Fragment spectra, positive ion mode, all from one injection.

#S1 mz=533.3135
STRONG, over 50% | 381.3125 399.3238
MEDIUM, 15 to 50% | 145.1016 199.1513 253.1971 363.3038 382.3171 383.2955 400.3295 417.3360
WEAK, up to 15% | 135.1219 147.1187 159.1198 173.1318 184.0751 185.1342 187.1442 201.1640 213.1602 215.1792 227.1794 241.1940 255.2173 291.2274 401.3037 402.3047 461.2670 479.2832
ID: The ion is C27H49O8S+. This scan alone may not settle the call. Some main peaks are unassigned, so the spectrum may be mixed. Eluted at 294 s.

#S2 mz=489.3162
STRONG, over 50% | 427.3161 [C26H44NaO3+ (CH2O3 lost)] 471.3064 [C27H44NaO5+ (H2O lost)] 489.3173 [C27H46NaO6+ (precursor)]
MEDIUM, 15 to 50% | 428.3201 443.3102 [C26H44NaO4+ (CH2O2 lost)] 472.3102
WEAK, up to 15% | 413.3021 414.3075 415.3099 425.3037 [C26H42NaO3+ (CH2O2 + H2O lost)] 444.3103 445.3243 446.3326 459.2731 [C25H40NaO6+ (C2H6 lost)] 473.3121 477.2914 487.2982
ID: Ion C27H46NaO6+, likely [M+Na]+ of C27H46O6; structure open. Likely class: Steroids and steroid derivatives. Confidence 0.97. Eluted at 310 s.
Possible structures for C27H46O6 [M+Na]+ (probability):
  CC(CCC(O)C(C)C(=O)O)C1CCC2C3C(O)CC4CC(O)CCC4(C)C3CC(O)C12C 7%
  CC(CCCC(C)(O)C(=O)O)C1CCC2C3C(O)CC4CC(O)CCC4(C)C3CC(O)C12C 5%
  not listed 88%

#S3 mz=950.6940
STRONG, over 50% | 413.3030 [C27H41O3+] 431.3136 [C27H43O4+] 484.3600
MEDIUM, 15 to 50% | 414.3046 432.3163 485.3632 489.3191
WEAK, up to 15% | 411.2888 [C27H39O3+] 412.2869 [C26H38NO3+] 415.3073 429.2997 [C27H41O4+] 430.2955 [C26H40NO4+] 433.3219 449.3249 [C27H45O5+] 482.3464 [C27H48NO6+] 487.3000 [C36H39O+] 488.3021
ID: Ion C54H96NO12+, likely [2M+NH4]+ of C27H46O6; structure open. Likely class: Steroids and steroid derivatives. Another ion of the same compound would help confirm this. Confidence 0.83. Eluted at 310 s.

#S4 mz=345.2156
STRONG, over 50% | 285.1948 [C18H25N2O+ (C2H4O2 lost)]
MEDIUM, 15 to 50% | 146.0620 147.0588 206.0687 219.0754 [C11H11N2O3+] 284.1960 327.0750 345.2188 [C20H29N2O3+ (precursor)]
WEAK, up to 15% | 159.0666 160.0649 161.0642 162.0575 170.0591 [C11H8NO+] 172.0407 [C10H6NO2+] 173.0721 [C10H9N2O+] 174.0575 184.0730 187.0871 [C11H11N2O+] 198.0839 199.0918 201.0657 [C11H9N2O2+] 205.0626 [C10H9N2O3+] 216.0653 [C12H10NO3+] 220.0729 233.0389 286.1962 300.2021 328.0888
ID: Ion C20H29N2O3+, likely [M+H]+ of C20H28N2O3; structure open. Confidence 0.82. Eluted at 300 s.

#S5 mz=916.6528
STRONG, over 50% | 414.2981
MEDIUM, 15 to 50% | 415.3018 432.3092 450.3188
WEAK, up to 15% | 339.2662 411.2885 413.3002 [C22H41N2O5+] 416.3044 431.3106 [C22H43N2O6+] 433.3127 451.3232
ID: Ion formula probably C52H90N3O10+. Another ion of the same compound would help confirm this. Confidence 0.84. Eluted at 309 s.

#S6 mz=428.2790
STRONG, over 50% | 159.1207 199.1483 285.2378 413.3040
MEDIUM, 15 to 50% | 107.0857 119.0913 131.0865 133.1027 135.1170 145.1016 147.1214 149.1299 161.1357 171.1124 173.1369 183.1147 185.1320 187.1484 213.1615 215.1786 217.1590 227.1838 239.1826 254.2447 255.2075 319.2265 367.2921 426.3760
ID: Ion formula probably C26H38NO4+. Another ion of the same compound would help confirm this. Some main peaks are unassigned, so the spectrum may be mixed. Eluted at 323 s.

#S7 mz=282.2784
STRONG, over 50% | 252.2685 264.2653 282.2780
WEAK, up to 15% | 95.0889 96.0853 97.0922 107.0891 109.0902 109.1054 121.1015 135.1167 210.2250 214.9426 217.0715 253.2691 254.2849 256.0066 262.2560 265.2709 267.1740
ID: The ion is C18H36NO+. This scan alone may not settle the call. Eluted at 324 s.

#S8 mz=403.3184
STRONG, over 50% | 145.1032 159.1158 [C12H15+] 173.1329 [C13H17+] 201.1657 [C15H21+] 213.1624 [C16H21+] 385.3052
MEDIUM, 15 to 50% | 105.0697 [C8H9+] 107.0898 119.0891 121.1046 131.0868 [C10H11+] 133.1029 135.1175 [C10H15+] 143.0899 147.1171 [C11H15+] 157.1042 161.1329 [C12H17+] 175.1506 183.1190 185.1348 187.1473 [C14H19+] 189.1636 [C14H21+] 199.1495 [C15H19+] 215.1811 [C16H23+] 227.1791 [C17H23+] 239.1776 241.1944 [C18H25+] 253.1959
ID: The ion is C26H43O3+. Likely class: Steroids and steroid derivatives. Confidence 1.00. Eluted at 294 s.

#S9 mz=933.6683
STRONG, over 50% | 413.3037 [C27H41O3+] 414.3029 431.3128 [C27H43O4+] 487.3020
MEDIUM, 15 to 50% | 429.2975 [C27H41O4+] 430.2986 432.3139 472.3023 482.3475 488.3000 489.3123 [C36H41O+]
WEAK, up to 15% | 411.2894 [C27H39O3+] 412.2822 415.3046 433.3204 450.3203 470.2872 483.3492 484.3601
ID: Ion formula probably C54H93O12+. This scan alone may not settle the call. Confidence 0.89. Eluted at 311 s.

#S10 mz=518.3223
STRONG, over 50% | 184.0751
MEDIUM, 15 to 50% | 365.3170 [C20H46O3P+] 383.3269 463.2862 464.2868
WEAK, up to 15% | 125.0028 145.1020 [C11H13+] 147.1184 159.1199 161.1353 185.0783 187.1479 [C14H19+] 199.1473 [C15H19+] 213.1624 [C16H21+] 227.1817 255.2132 [C19H27+] 366.3229 384.3317 465.2823
ID: A weak lead: LPC 18:3, C26H48NO7P, [M+H]+. Confidence 0.60. Eluted at 327 s.

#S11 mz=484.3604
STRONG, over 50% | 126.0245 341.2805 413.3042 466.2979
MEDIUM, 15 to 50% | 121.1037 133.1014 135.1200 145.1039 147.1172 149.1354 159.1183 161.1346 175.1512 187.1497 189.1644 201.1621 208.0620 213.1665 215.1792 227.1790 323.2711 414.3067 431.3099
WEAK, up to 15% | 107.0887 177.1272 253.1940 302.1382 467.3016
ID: The ion is C27H50NO6+. This scan alone may not settle the call. Eluted at 319 s.

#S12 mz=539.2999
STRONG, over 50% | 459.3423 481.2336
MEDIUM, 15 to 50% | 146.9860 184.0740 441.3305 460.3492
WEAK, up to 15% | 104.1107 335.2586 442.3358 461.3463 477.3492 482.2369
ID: Ion C27H48NaO7S+, likely [M+Na]+ of C27H48O7S; structure open. Eluted at 329 s.

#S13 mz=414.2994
STRONG, over 50% | 412.3570
MEDIUM, 15 to 50% | 107.0904 119.0881 135.1186 145.1013 [C11H13+] 147.1186 157.1015 [C12H13+] 159.1181 [C12H15+] 161.1337 [C12H17+] 173.1354 185.1339 [C14H17+] 199.1493 [C15H19+] 201.1637 [C15H21+] 213.1637 [C16H21+] 215.1797 [C16H23+] 227.1798 [C17H23+] 241.1952 [C18H25+] 255.2086 321.2608 [C24H33+ (C2H7NO3 lost)] 339.2669 [C24H35O+ (C2H5NO2 lost)] 367.3011 414.3044 [C26H40NO3+ (precursor)]
WEAK, up to 15% | 109.1049 133.1033 158.0826 [C7H12NO3+] 187.1466 211.1484 [C16H19+] 305.2140 [C19H29O3+]
ID: The ion is C26H40NO3+. Likely class: Steroids and steroid derivatives. Confidence 1.00. Eluted at 312 s.

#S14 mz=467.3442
STRONG, over 50% | 337.2517 339.2676 [C24H35O+] 414.2973 [C26H40NO3+ (2 H2O + NH3 lost)]
MEDIUM, 15 to 50% | 147.1186 158.0832 159.1177 [C12H15+] 201.1627 [C15H21+] 211.1509 213.1646 [C16H21+] 215.1809 [C16H23+] 227.1811 [C17H23+] 229.1626 319.2404 321.2564 338.2546 355.2611 356.2647 395.2556 [C21H35N2O5+ (C5H12 lost)] 412.2832 413.2842 415.2998 430.2933 460.2748
WEAK, up to 15% | 184.0749 [C12H10NO+] 187.1500 199.1514 340.2691 452.2738
ID: Tentatively glycodeoxycholic acid, CC(CCC(=O)NCC(=O)O)C1CCC2C3CCC4CC(O)CCC4(C)C3CC(O)C12C (C26H43NO5, [M+NH4]+). Likely class: Steroids and steroid derivatives. Confidence 0.58. Eluted at 305 s.
Possible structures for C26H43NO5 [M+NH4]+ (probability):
  glycodeoxycholic acid, CC(CCC(=O)NCC(=O)O)C1CCC2C3CCC4CC(O)CCC4(C)C3CC(O)C12C 58%
  Glycohyodeoxycholic acid, CC(CCC(=O)NCC(=O)O)C1CCC2C3CC(O)C4CC(O)CCC4(C)C3CCC12C 4%
  not listed 38%

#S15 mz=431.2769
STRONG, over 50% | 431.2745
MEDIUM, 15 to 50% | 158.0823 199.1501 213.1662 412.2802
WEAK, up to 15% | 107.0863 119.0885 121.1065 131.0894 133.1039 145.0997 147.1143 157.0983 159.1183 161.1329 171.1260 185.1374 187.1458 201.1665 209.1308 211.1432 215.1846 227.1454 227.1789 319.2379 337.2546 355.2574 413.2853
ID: Ion formula probably C24H40NaO5+. This scan alone may not settle the call. Eluted at 299 s.

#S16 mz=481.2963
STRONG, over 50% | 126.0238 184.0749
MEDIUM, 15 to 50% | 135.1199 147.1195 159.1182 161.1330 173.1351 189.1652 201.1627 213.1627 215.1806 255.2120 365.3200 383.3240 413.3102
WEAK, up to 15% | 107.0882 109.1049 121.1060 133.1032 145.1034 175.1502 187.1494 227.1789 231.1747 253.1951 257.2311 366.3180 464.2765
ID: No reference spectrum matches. Formula: undetermined. Precursor loses H3PO4 to 383.3240. By mass alone: 161.1330 C12H17+, 159.1182 C12H15+. Eluted at 322 s.

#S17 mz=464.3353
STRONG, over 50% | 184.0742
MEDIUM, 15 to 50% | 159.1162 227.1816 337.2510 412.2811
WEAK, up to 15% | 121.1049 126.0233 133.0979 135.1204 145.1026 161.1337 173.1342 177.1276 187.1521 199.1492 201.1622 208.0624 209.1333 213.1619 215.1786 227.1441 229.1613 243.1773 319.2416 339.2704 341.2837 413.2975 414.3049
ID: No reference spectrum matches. Formula: undetermined. By mass alone: 161.1337 C12H17+. Eluted at 319 s.

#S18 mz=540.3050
STRONG, over 50% | 481.2308 [C23H39NaO7P+ (C3H9N lost)]
MEDIUM, 15 to 50% | 104.1105 146.9842 [C4H4O4P+] 184.0749 335.2567 441.3317 459.3440 482.2349
WEAK, up to 15% | 442.3386 460.3360 540.3050 [C26H48NNaO7P+ (precursor)]
ID: Ion C26H48NNaO7P+, likely [M+Na]+ of C26H48NO7P; structure open. Likely class: Glycerophospholipids. Confidence 0.75. Eluted at 331 s.

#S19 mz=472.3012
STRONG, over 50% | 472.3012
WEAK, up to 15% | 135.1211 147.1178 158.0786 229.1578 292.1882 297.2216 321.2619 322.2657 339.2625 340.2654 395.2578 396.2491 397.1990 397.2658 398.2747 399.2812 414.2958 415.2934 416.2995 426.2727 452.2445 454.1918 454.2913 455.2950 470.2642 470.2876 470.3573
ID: The ion is C26H43NNaO5+. Eluted at 307 s.

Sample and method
Source given for the study: animalia
Instrument: maXis
Preparation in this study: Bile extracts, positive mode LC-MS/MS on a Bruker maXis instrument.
Method: positive mode LC-MS/MS, maXis
Material: bile
Data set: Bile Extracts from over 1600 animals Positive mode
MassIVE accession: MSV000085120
